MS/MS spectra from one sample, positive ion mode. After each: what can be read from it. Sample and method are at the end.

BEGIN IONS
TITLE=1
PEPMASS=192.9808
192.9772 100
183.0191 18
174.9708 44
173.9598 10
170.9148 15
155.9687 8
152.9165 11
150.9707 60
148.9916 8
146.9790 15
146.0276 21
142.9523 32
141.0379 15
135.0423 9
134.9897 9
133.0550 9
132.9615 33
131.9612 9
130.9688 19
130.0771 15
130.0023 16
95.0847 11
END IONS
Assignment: Losses from the precursor: H2O to 174.9708, C2H2O to 150.9707, CO2 to 148.9916. tR 1.2 min.

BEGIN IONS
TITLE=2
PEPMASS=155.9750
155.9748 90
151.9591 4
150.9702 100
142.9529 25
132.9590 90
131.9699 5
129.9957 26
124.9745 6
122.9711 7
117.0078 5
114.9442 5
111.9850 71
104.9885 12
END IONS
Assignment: Reads as inorganic or metal-containing ion. (p = 0.80). tR 1.2 min.

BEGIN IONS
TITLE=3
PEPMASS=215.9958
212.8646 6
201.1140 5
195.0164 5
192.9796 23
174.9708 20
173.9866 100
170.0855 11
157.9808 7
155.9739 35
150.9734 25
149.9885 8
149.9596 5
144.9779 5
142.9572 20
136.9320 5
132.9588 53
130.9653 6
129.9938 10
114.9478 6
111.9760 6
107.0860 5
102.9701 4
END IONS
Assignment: Reads as inorganic or metal-containing ion. (p = 0.80). tR 1.2 min.

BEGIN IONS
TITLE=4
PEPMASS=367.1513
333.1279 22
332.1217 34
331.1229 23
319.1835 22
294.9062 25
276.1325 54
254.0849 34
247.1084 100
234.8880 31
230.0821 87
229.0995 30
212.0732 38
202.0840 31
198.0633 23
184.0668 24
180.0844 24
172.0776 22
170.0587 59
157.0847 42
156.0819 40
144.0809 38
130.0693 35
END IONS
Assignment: Unknown. tR 1.2 min.

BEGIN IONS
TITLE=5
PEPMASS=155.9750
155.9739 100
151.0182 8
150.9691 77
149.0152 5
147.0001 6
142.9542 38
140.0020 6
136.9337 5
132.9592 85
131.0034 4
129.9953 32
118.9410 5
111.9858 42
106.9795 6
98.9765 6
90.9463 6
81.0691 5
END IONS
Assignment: Reads as inorganic or metal-containing ion. (p = 0.80). tR 1.2 min.

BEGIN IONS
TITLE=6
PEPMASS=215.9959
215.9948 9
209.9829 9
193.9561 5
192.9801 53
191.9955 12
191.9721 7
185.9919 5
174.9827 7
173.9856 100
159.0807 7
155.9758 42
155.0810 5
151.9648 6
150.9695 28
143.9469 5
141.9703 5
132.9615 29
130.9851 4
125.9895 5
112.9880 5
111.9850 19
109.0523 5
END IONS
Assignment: Reads as inorganic or metal-containing ion. (p = 0.80). tR 1.2 min.

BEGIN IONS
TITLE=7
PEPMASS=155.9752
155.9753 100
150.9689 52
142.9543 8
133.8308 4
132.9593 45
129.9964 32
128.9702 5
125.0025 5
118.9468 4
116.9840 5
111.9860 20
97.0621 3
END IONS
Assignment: Reads as inorganic or metal-containing ion. (p = 0.80). tR 1.3 min.

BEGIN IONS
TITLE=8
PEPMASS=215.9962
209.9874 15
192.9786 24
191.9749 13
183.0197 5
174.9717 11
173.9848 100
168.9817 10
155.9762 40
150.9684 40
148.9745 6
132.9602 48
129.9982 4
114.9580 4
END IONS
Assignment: Reads as inorganic or metal-containing ion. (p = 0.80). tR 1.3 min.

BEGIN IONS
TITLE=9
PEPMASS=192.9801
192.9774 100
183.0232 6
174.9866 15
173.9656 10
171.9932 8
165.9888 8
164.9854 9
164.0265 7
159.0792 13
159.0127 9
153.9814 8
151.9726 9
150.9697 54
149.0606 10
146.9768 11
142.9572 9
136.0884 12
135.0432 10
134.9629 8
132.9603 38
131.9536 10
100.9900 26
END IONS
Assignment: Losses from the precursor: CO to 164.9854, C2H2O to 150.9697. tR 1.3 min.

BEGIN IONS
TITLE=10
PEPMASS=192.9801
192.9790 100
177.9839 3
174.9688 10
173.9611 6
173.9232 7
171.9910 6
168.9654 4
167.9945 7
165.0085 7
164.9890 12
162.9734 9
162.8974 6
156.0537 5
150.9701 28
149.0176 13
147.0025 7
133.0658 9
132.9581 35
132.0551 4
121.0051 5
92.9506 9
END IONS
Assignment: Losses from the precursor: H2O to 174.9688, C2H2O to 150.9701, C2H4O2 to 132.9581. tR 1.3 min.

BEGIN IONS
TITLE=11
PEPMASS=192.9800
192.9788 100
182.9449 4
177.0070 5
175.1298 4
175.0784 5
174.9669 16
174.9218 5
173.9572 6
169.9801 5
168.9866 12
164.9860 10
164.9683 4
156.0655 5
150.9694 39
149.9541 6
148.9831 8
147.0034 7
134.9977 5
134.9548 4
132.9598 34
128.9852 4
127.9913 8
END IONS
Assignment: Losses from the precursor: C2H2O to 150.9694. tR 1.4 min.

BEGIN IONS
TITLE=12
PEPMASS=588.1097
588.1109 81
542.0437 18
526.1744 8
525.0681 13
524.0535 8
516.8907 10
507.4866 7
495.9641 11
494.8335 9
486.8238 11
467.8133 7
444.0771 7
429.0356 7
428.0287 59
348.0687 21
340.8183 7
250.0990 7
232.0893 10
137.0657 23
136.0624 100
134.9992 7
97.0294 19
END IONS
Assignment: [M+H]+ of C17H27N5O14P2; a weak lead is Nc1ncnc2c1ncn2C1OC(COP(=O)(O)CP(=O)(O)OC2OC(CO)C(O)C(O)C2O)C(O)C1O or something close to it. (p = 0.50). tR 1.4 min.
Possible structures for C17H27N5O14P2 [M+H]+ (probability): Nc1ncnc2c1ncn2C1OC(COP(=O)(O)CP(=O)(O)OC2OC(CO)C(O)C(O)C2O)C(O)C1O, p=34% | Nc1ncnc2c1ncn2C1OC(COP(=O)(O)OP(=O)(O)OC2CC(CO)C(O)C(O)C2O)C(O)C1O, p=28% | CCOC1OC(COP(=O)(O)OP(=O)(O)OCC2OC(n3cnc4c(N)ncnc43)C(O)C2O)C(O)C1O, p=18% | not listed, p=20%

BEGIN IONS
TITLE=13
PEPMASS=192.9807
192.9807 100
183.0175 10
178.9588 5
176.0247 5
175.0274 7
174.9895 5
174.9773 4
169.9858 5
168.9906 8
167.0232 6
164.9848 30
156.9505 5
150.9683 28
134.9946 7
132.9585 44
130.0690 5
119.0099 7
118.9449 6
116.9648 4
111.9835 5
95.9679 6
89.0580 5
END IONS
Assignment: Losses from the precursor: CO to 164.9848, C2H4O2 to 132.9585. tR 1.4 min.

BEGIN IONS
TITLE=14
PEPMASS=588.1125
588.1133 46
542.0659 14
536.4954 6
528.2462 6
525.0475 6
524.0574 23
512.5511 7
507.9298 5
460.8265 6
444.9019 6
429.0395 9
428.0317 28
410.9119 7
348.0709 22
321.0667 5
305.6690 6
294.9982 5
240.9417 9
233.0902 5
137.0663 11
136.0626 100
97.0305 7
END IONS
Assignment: [M+H]+ of C17H27N5O14P2; probably CCOC1OC(COP(=O)(O)OP(=O)(O)OCC2OC(n3cnc4c(N)ncnc43)C(O)C2O)C(O)C1O or a near isomer. (p = 0.71). tR 1.4 min.
Possible structures for C17H27N5O14P2 [M+H]+ (probability): CCOC1OC(COP(=O)(O)OP(=O)(O)OCC2OC(n3cnc4c(N)ncnc43)C(O)C2O)C(O)C1O, p=71% | not listed, p=29%

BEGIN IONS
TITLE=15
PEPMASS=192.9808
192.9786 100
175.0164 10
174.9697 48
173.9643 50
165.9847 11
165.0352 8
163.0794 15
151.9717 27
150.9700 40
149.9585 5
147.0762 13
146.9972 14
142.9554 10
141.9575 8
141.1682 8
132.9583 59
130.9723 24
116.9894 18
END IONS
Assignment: Losses from the precursor: H2O to 174.9697, C2H2O to 150.9700, C2H4O2 to 132.9583. tR 1.5 min.

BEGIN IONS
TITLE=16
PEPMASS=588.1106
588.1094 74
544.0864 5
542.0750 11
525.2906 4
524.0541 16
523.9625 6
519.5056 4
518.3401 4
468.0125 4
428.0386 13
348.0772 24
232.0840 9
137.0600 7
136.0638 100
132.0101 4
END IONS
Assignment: [M+H]+ of C17H27N5O14P2; probably CCOC1OC(COP(=O)(O)OP(=O)(O)OCC2OC(n3cnc4c(N)ncnc43)C(O)C2O)C(O)C1O or a near isomer. (p = 0.71). tR 1.5 min.
Possible structures for C17H27N5O14P2 [M+H]+ (probability): CCOC1OC(COP(=O)(O)OP(=O)(O)OCC2OC(n3cnc4c(N)ncnc43)C(O)C2O)C(O)C1O, p=71% | not listed, p=29%

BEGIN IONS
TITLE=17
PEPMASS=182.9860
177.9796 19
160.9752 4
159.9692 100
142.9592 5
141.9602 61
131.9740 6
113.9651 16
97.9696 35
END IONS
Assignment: Reads as inorganic or metal-containing ion. (p = 0.80). tR 1.5 min.

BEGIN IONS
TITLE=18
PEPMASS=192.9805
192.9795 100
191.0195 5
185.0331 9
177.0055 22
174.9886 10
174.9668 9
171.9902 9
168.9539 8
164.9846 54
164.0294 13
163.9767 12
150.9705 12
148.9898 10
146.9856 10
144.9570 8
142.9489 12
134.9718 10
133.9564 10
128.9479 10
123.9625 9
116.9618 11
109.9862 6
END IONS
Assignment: Losses from the precursor: CO to 164.9846, C2H2O to 150.9705, CO2 to 148.9898. tR 1.5 min.

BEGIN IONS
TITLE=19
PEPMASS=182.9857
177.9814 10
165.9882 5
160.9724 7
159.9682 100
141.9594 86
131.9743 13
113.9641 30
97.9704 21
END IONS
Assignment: Reads as inorganic or metal-containing ion. (p = 0.80). tR 1.5 min.

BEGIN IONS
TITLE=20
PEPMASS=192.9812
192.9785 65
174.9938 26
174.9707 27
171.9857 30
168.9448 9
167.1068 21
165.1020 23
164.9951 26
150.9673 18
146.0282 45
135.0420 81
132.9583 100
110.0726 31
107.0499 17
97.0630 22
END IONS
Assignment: Losses from the precursor: H2O to 174.9707. tR 1.6 min.

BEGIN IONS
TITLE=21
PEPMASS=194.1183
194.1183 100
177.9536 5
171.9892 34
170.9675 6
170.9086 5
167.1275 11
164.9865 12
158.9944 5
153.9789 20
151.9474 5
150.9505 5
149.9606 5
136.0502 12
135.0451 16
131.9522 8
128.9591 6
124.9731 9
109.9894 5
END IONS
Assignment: Losses from the precursor: C3H9N to 135.0451. Ion formula probably C11H16NO2+. This scan alone may not settle the call. tR 1.6 min.

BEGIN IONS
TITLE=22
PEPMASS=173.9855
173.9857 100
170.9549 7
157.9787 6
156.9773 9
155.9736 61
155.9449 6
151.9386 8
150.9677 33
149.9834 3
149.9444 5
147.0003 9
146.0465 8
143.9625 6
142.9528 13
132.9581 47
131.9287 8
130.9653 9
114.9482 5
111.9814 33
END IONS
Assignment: Reads as inorganic or metal-containing ion. (p = 0.80). tR 1.6 min.

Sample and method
Sample origin: Mus musculus
Instrument: Bruker impact HD (Q-TOF)
Study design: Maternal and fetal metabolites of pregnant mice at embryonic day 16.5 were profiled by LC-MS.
Time: embryonic day 16.5
Data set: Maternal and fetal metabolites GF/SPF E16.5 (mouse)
Keywords: Fetomaternal, Germ-Free, Pregnancy, Microbiome
